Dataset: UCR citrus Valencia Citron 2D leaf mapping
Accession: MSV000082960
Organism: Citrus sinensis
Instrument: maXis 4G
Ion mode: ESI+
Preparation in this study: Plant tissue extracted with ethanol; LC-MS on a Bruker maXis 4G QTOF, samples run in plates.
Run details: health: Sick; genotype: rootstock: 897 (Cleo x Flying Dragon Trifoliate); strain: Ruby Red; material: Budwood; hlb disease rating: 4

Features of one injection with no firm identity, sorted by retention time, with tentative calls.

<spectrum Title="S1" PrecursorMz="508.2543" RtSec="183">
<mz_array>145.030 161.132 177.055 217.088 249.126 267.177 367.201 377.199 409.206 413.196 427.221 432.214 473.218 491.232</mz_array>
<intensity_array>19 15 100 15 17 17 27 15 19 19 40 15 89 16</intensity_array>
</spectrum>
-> Tentative composition C26H38NO9+. (p = 0.59).
Peak assignments: 473.218 C26H33O8+ (H2O + NH3 lost) | 432.214 C24H32O7+• | 427.221 C21H33NO8+• | 413.196 C24H29O6+ (C2H9NO3 lost) | 377.199 C24H27NO3+• | 249.126 C18H17O+ | 217.088 C16H11N+• | 177.055 C10H9O3+ | 161.132 C12H17+

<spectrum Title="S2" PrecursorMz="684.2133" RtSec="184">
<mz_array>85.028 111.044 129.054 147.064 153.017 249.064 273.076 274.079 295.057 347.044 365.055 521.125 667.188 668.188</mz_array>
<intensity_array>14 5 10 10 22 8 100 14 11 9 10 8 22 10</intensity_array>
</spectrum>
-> [M+NH4]+ of C30H34O17; a weak lead is 6''-O-Malonylnaringin, CC1OC(OC2C(Oc3cc(O)c4c(c3)OC(c3ccc(O)cc3)CC4=O)OC(COC(=O)CC(=O)O)C(O)C2O)C(O)C(O)C1O or something close to it. Class: Flavonoids. (p = 0.59).
Peak assignments: 667.188 C30H35O17+ (NH3 lost) | 365.055 C9H17O15+ | 347.044 C9H15O14+ | 273.076 C15H13O5+ | 153.017 C7H5O4+ | 147.064 C6H11O4+ | 129.054 C6H9O3+ | 111.044 C6H7O2+ | 85.028 C4H5O2+
Candidates for C30H34O17 [M+NH4]+, with the chance of each: 6''-O-Malonylnaringin, CC1OC(OC2C(Oc3cc(O)c4c(c3)OC(c3ccc(O)cc3)CC4=O)OC(COC(=O)CC(=O)O)C(O)C2O)C(O)C(O)C1O 0.59 | not listed 0.41

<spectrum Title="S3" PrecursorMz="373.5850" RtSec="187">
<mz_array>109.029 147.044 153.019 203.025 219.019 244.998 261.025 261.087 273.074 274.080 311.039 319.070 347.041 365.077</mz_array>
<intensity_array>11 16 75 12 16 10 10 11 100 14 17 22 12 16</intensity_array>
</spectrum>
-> Small ions: 109.029 C6H5O2+.

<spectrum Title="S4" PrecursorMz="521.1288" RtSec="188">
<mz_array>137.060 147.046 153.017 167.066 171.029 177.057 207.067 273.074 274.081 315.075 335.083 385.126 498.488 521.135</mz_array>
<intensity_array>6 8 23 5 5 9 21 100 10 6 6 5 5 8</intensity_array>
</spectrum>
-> C24H25O13+; most likely C24H24O13 as [M+H]+. No structure assigned.

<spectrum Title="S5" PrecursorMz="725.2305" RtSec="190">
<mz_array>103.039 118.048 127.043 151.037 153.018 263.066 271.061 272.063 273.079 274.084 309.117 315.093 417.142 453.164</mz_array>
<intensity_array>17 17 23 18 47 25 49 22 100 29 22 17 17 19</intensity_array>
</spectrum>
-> Tentative composition C34H37N4O14+. (p = 0.59).
Peak assignments: 453.164 C24H25N2O7+ | 417.142 C24H21N2O5+ | 315.093 C11H15N4O7+ | 309.117 C12H21O9+ | 263.066 C12H11N2O5+ | 153.018 C7H5O4+ | 151.037 C6H5N3O2+• | 103.039 C4H7O3+

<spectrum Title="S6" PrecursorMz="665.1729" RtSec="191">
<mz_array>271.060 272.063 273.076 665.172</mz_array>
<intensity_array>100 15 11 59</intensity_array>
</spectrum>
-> [M+H]+ of C30H32O17; a weak lead is Apigenin 7-(6''-malonylneohesperidoside), CC1OC(OC2C(Oc3cc(O)c4c(=O)cc(-c5ccc(O)cc5)oc4c3)OC(COC(=O)CC(=O)O)C(O)C2O)C(O)C(O)C1O or something close to it. (p = 0.52).
Peak assignments: 665.172 C30H33O17+ precursor | 273.076 C15H13O5+ | 271.060 C15H11O5+
Candidates for C30H32O17 [M+H]+, with the chance of each: Apigenin 7-(6''-malonylneohesperidoside), CC1OC(OC2C(Oc3cc(O)c4c(=O)cc(-c5ccc(O)cc5)oc4c3)OC(COC(=O)CC(=O)O)C(O)C2O)C(O)C(O)C1O 0.29 | not listed 0.71

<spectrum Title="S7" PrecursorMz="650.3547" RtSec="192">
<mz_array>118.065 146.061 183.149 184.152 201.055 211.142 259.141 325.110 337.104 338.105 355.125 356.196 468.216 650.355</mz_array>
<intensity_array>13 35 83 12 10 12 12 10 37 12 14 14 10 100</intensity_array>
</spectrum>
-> Small ions: 118.065 C8H8N+.

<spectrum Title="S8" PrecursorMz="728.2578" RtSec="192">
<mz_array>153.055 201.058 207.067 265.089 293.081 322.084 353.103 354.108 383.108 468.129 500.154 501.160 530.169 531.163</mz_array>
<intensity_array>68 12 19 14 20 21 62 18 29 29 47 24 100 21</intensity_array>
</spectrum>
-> Unknown.

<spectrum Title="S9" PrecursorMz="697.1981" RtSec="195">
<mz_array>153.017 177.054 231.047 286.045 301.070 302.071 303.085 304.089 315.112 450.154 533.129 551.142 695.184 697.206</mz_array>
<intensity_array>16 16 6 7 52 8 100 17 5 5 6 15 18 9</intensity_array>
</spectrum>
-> C31H37O18+; most likely C31H36O18 as [M+H]+. No structure assigned.

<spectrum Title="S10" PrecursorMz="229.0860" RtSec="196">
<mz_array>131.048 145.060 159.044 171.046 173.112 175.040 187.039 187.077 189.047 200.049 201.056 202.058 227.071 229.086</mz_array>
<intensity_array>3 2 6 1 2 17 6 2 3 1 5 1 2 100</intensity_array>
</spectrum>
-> The ion is C14H13O3+.

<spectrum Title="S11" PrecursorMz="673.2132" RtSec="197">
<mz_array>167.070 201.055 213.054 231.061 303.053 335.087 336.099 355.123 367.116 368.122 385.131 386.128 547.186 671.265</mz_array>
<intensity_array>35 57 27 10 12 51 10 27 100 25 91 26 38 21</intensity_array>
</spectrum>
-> Tentative composition C33H37O15+. A better scan would help confirm this.

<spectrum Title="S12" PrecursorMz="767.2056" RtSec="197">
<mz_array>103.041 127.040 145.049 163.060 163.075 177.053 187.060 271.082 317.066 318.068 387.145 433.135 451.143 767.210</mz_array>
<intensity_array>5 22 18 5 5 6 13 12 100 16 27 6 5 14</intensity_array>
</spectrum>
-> C34H39O20+; most likely C34H38O20 as [M+H]+. No structure assigned. (p = 0.82).
Peak assignments: 767.210 C34H39O20+ precursor | 451.143 C18H27O13+ | 433.135 C18H25O12+ | 317.066 C16H13O7+ | 271.082 C12H15O7+ | 187.060 C8H11O5+ | 163.075 C10H11O2+ | 163.060 C6H11O5+ | 145.049 C6H9O4+
Candidates for C34H38O20 [M+H]+, with the chance of each: COc1cc(-c2oc3cc(O)cc(O)c3c(=O)c2OC2OC(COC(=O)CC(C)(O)CC(=O)O)C(O)C(O)C2OC2OC(C)C(=O)C(O)C2O)ccc1O (in silico) 0.11 | not listed 0.89

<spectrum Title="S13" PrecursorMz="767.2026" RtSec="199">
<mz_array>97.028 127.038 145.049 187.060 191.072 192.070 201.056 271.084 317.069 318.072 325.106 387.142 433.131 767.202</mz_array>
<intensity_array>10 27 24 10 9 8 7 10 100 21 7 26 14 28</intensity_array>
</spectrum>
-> C34H39O20+; most likely C34H38O20 as [M+H]+. No structure assigned.

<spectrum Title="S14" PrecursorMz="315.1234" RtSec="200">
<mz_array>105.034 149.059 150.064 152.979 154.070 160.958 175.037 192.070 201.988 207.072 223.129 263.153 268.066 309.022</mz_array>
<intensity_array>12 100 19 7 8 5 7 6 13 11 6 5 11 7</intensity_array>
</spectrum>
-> Tentatively Diethylene glycol dibenzoate, O=C(OCCOCCOC(=O)c1ccccc1)c1ccccc1 (C18H18O5, [M+H]+). A better scan would help confirm this. (p = 0.56).
Peak assignments: 149.059 C9H9O2+
Candidates for C18H18O5 [M+H]+, with the chance of each: Diethylene glycol dibenzoate, O=C(OCCOCCOC(=O)c1ccccc1)c1ccccc1 0.56 | not listed 0.44

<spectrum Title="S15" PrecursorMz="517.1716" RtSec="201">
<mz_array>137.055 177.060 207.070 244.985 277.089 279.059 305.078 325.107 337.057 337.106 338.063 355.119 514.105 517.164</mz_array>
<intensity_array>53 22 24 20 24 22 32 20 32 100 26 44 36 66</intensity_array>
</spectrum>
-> Neutral losses: C6H10O5 to 355.119.

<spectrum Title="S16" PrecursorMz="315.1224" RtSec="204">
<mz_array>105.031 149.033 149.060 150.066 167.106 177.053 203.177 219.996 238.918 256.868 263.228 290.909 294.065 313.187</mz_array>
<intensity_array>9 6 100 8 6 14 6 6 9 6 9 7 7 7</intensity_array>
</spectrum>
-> C18H19O5+; most likely C18H18O5 as [M+H]+. No structure assigned. (p = 0.72).
Peak assignments: 167.106 C10H15O2+ | 149.060 C9H9O2+
Candidates for C18H18O5 [M+H]+, with the chance of each: Diethylene glycol dibenzoate, O=C(OCCOCCOC(=O)c1ccccc1)c1ccccc1 0.25 | COc1ccc(C(=O)Cc2ccc3c(c2)OCCO3)c(O)c1C 0.03 | not listed 0.72

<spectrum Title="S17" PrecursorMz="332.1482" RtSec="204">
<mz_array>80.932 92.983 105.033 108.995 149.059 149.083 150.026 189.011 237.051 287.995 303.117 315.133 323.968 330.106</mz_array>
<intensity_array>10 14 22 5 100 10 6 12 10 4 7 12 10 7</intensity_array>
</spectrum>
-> Tentative composition C18H22NO5+. A better scan would help confirm this. (p = 0.84).
Peak assignments: 149.083 C9H11NO+• | 149.059 C9H9O2+ | 105.033 C7H5O+ | 92.983 CHO5+

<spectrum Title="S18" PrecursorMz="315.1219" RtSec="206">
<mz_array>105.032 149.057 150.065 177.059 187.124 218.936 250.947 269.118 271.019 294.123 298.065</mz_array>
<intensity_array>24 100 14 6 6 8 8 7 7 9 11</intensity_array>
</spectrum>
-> Tentative composition C18H19O5+. A better scan would help confirm this. Much of the strong signal is not assigned to this ion.

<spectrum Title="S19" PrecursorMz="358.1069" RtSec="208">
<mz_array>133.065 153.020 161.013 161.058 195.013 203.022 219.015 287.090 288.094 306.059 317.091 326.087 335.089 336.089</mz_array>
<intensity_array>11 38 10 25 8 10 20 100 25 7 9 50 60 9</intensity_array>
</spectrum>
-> Likely metal adduct ion. (p = 0.55)

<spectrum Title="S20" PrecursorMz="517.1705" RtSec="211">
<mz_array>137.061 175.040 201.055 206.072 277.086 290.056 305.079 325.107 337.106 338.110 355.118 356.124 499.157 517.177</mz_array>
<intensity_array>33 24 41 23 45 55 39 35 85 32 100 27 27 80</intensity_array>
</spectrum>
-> Neutral losses: C6H10O5 to 355.118, C6H12O6 to 337.106.

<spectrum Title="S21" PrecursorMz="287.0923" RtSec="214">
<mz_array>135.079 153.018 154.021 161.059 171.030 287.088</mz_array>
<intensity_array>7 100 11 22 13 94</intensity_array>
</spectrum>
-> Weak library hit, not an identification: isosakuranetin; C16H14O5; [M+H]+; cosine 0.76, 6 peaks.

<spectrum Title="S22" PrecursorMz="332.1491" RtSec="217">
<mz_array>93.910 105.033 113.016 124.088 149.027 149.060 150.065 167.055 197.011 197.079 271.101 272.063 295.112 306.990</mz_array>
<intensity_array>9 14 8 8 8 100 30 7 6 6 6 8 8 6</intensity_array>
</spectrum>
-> Tentative composition C18H22NO5+. A better scan would help confirm this. (p = 0.89).
Peak assignments: 149.060 C9H9O2+ | 105.033 C7H5O+

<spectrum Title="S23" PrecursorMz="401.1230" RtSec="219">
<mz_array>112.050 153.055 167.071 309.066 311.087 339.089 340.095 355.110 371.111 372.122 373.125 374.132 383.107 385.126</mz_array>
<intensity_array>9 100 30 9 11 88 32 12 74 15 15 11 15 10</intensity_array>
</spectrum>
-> Tentative composition C21H21O8+.

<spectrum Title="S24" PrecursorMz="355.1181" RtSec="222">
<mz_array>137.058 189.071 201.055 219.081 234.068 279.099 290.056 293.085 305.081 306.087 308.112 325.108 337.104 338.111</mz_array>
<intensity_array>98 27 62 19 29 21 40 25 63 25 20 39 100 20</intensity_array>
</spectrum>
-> C20H19O6+; most likely C20H18O6 as [M+H]+. No structure assigned.

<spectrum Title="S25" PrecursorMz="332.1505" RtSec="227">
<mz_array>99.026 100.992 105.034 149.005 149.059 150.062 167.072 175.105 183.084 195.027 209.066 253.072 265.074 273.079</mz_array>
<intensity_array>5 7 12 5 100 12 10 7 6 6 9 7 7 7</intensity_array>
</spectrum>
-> Tentative composition C18H22NO5+. A better scan would help confirm this. (p = 0.67).
Peak assignments: 149.059 C9H9O2+ | 105.034 C7H5O+

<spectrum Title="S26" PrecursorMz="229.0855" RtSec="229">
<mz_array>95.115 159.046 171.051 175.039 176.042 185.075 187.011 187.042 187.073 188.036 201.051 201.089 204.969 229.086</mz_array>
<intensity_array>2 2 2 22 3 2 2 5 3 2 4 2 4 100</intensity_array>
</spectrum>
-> The ion is C14H13O3+.

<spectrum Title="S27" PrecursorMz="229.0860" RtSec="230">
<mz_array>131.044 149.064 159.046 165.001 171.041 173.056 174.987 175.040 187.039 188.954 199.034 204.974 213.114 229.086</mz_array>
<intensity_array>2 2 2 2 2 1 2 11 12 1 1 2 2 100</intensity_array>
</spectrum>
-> C14H13O3+; most likely C14H12O3 as [M+H]+. No structure assigned.

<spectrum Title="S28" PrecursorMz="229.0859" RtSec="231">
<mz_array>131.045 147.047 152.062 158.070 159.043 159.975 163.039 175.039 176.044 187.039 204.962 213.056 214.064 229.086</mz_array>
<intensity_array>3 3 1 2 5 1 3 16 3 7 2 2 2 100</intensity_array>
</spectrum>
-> The ion is C14H13O3+. A better scan would help confirm this. (p = 0.96).
Peak assignments: 229.086 C14H13O3+ precursor | 187.039 C11H7O3+ (C3H6 lost) | 175.039 C10H7O3+ (C4H6 lost) | 163.039 C9H7O3+ (C5H6 lost)

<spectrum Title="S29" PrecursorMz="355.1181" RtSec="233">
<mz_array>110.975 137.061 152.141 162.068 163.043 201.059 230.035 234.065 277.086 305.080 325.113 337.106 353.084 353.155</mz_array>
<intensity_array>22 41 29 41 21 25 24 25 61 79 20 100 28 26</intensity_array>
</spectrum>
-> The ion is C20H19O6+. Much of the strong signal is not assigned to this ion.
